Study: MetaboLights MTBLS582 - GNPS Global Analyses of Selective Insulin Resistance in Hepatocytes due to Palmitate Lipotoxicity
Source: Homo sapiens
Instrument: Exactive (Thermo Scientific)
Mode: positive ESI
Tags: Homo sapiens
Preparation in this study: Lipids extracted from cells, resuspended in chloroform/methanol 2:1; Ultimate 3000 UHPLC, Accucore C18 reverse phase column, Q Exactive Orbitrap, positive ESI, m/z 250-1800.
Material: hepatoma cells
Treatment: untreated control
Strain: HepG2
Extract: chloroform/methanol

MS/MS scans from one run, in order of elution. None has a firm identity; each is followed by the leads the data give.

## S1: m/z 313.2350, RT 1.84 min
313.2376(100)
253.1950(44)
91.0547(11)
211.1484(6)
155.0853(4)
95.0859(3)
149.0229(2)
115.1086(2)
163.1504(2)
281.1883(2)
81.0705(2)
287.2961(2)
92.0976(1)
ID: Composition C16H34NaO4+; not identified further. Another ion of the same compound would help confirm this.

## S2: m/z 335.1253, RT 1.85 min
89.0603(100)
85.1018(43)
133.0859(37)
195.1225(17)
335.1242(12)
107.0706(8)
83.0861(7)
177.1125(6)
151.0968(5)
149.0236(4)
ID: Ion C19H20NaO4+, likely [M+Na]+ of C19H20O4; structure open. Another ion of the same compound would help confirm this.
Assigned peaks: 335.1242 C19H20NaO4+ (precursor); 149.0236 C8H5O3+ (C11H15NaO lost); 107.0706 C4H11O3+; 85.1018 C6H13+; 83.0861 C6H11+

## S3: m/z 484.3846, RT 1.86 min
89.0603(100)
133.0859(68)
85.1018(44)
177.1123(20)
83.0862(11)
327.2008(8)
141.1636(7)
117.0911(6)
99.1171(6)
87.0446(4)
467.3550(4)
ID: [M+NH4]+ of C24H50O8; a weak lead is CCCCCCCCCCOCCOCCOCCOCCOCCOCCOCCO or something close to it. Likely class: Organooxygen compounds.
Assigned peaks: 177.1123 C8H17O4+; 141.1636 C10H21+; 133.0859 C6H13O3+; 117.0911 C6H13O2+; 99.1171 C7H15+; 89.0603 C4H9O2+; 87.0446 C4H7O2+; 85.1018 C6H13+; 83.0862 C6H11+
Candidates for C24H50O8 [M+NH4]+, with the chance of each: CCCCCCCCCCOCCOCCOCCOCCOCCOCCOCCO: 54%; not listed: 46%

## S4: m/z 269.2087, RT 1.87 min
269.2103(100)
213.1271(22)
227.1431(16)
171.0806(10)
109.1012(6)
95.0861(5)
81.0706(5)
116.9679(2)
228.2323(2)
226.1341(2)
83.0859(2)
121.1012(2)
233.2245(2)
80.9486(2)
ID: No confident match or formula.

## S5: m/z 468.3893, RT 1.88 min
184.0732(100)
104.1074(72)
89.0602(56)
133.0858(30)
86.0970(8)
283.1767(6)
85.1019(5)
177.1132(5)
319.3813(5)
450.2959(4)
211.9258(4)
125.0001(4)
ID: By mass alone: 104.1074 C5H14NO+, 89.0602 C4H9O2+, 86.0970 C5H12N+, 85.1019 C6H13+. Possible markers: 104.1074 (choline), 89.0602 (polyethylene glycol unit).

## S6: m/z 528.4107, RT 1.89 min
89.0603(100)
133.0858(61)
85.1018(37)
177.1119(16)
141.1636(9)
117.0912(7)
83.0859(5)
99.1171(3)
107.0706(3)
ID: [M+NH4]+ of C26H54O9; a weak lead is CCCCCCCCCCOCCOCCOCCOCCOCCOCCOCCOCCO or something close to it. Likely class: Organooxygen compounds.
Assigned peaks: 177.1119 C8H17O4+; 141.1636 C10H21+; 133.0858 C6H13O3+; 117.0912 C6H13O2+; 89.0603 C4H9O2+; 85.1018 C6H13+; 83.0859 C6H11+
Candidates for C26H54O9 [M+NH4]+, with the chance of each: CCCCCCCCCCOCCOCCOCCOCCOCCOCCOCCOCCO: 47%; CC(C)CCCCCCCOCCOCCOCCOCCOCCOCCOCCOCCO: 8%; CCCCCC(CCC)COCCOCCOCCOCCOCCOCCOCCOCCO: 4%; not listed: 41%

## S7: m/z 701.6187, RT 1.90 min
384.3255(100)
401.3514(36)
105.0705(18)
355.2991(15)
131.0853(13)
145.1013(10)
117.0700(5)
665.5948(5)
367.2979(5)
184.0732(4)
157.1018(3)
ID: Ion formula probably C44H81N2O4+. Likely class: Fatty Acyls.
Assigned peaks: 367.2979 C21H39N2O3+; 145.1013 C11H13+; 131.0853 C10H11+; 117.0700 C9H9+; 105.0705 C8H9+
Candidates for C44H80N2O4 [M+H]+, with the chance of each: CCCCCCC(O)CCCCCCCCCCC(=O)NCc1cccc(CNC(=O)CCCCCCCCCCC(O)CCCCCC)c1: 33%; not listed: 67%

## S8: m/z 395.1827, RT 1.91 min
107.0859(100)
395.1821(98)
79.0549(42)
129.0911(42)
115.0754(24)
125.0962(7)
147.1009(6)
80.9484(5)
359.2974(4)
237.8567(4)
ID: Ion C22H28NaO5+, likely [M+Na]+ of C22H28O5; structure open. A better scan would help confirm this.
Assigned peaks: 395.1821 C22H28NaO5+ (precursor); 129.0911 C7H13O2+; 125.0962 C8H13O+; 115.0754 C6H11O2+; 107.0859 C8H11+; 79.0549 C6H7+
Candidates for C22H28O5 [M+Na]+, with the chance of each: Prednylidene, C=C1CC2C3CCC4=CC(=O)C=CC4(C)C3C(O)CC2(C)C1(O)C(=O)CO: 22%; not listed: 78%

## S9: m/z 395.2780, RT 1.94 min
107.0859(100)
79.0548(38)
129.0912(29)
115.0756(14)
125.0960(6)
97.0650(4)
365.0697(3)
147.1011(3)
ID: Formula candidates: C23H39O5+ 0.35. By mass alone: 129.0912 C7H13O2+, 115.0756 C6H11O2+, 107.0859 C8H11+, 79.0548 C6H7+.

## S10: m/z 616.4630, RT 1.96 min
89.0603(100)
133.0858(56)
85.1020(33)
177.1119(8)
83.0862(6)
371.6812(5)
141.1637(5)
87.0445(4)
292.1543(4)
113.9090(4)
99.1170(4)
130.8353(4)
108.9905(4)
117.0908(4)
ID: [M+NH4]+ of C30H62O11; a weak lead is CCCCCCCCCCOCCOCCOCCOCCOCCOCCOCCOCCOCCOCCO or something close to it. Likely class: Organooxygen compounds.
Assigned peaks: 177.1119 C8H17O4+; 141.1637 C10H21+; 133.0858 C6H13O3+; 99.1170 C7H15+; 89.0603 C4H9O2+; 87.0445 C4H7O2+; 85.1020 C6H13+; 83.0862 C6H11+
Candidates for C30H62O11 [M+NH4]+, with the chance of each: CCCCCCCCCCOCCOCCOCCOCCOCCOCCOCCOCCOCCOCCO: 36%; not listed: 64%

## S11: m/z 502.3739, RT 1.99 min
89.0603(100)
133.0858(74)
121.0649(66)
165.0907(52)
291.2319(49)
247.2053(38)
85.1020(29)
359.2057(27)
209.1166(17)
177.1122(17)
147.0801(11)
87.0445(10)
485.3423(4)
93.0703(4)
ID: [M+NH4]+ of C27H48O7; a weak lead is CCCCCCCCCc1ccc(OCCOCCOCCOCCOCCOCCO)cc1 or something close to it. Likely class: Benzene and substituted derivatives.
Assigned peaks: 165.0907 C10H13O2+; 147.0801 C10H11O+; 121.0649 C8H9O+; 87.0445 C4H7O2+; 85.1020 C6H13+
Candidates for C27H48O7 [M+NH4]+, with the chance of each: CCCCCCC(C)(C)c1ccc(OCCOCCOCCOCCOCCOCCO)cc1: 21%; CCCCCCCCCc1ccc(OCCOCCOCCOCCOCCOCCO)cc1: 14%; not listed: 65%

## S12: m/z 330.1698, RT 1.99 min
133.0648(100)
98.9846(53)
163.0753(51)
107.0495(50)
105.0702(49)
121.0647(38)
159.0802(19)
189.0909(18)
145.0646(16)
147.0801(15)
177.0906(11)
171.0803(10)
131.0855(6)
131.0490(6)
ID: [M+NH4]+ of C19H20O4; a weak lead is c1cc(OCC2CO2)ccc1Cc1ccc(OCC2CO2)cc1 or something close to it. Likely class: Benzene and substituted derivatives.
Assigned peaks: 189.0909 C12H13O2+ (C7H11NO2 lost); 171.0803 C12H11O+ (C7H13NO3 lost); 163.0753 C10H11O2+ (C9H13NO2 lost); 159.0802 C11H11O+ (C8H13NO3 lost); 147.0801 C10H11O+ (C9H13NO3 lost); 145.0646 C10H9O+ (C9H15NO3 lost); 133.0648 C9H9O+ (C10H15NO3 lost); 131.0855 C10H11+ (C9H13NO4 lost); 131.0490 C9H7O+ (C10H17NO3 lost); 121.0647 C8H9O+; 107.0495 C7H7O+; 105.0702 C8H9+
Candidates for C19H20O4 [M+NH4]+, with the chance of each: c1cc(OCC2CO2)ccc1Cc1ccc(OCC2CO2)cc1: 15%; c1ccc(OCC2CO2)c(Cc2ccccc2OCC2CO2)c1: 12%; c1ccc(OCC2CO2)c(Cc2ccc(OCC3CO3)cc2)c1: 7%; not listed: 66%

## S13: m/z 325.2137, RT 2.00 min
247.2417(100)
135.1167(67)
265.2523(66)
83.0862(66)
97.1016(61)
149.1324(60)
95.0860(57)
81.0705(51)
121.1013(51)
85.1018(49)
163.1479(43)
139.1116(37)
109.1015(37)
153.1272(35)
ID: By mass alone: 121.1013 C9H13+, 109.1015 C8H13+, 97.1016 C7H13+, 95.0860 C7H11+, 85.1018 C6H13+, 83.0862 C6H11+, 81.0705 C6H9+.

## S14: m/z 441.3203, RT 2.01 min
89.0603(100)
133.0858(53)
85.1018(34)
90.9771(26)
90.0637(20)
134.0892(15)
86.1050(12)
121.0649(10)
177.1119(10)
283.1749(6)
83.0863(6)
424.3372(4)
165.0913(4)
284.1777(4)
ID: Ion formula probably C25H45O6+. Another ion of the same compound would help confirm this.
Assigned peaks: 121.0649 C8H9O+; 85.1018 C6H13+; 83.0863 C6H11+

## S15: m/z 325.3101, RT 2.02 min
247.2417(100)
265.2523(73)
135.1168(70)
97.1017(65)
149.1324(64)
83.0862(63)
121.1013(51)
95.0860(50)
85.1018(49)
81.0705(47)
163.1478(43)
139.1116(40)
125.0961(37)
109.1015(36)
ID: Composition C21H41O2+; not identified further. Likely class: Fatty Acyls.
Assigned peaks: 163.1478 C12H19+ (C9H22O2 lost); 149.1324 C11H17+ (C10H24O2 lost); 139.1116 C9H15O+ (C12H26O lost); 135.1168 C10H15+ (C11H26O2 lost); 125.0961 C8H13O+; 121.1013 C9H13+; 109.1015 C8H13+; 97.1017 C7H13+; 95.0860 C7H11+; 85.1018 C6H13+; 83.0862 C6H11+; 81.0705 C6H9+
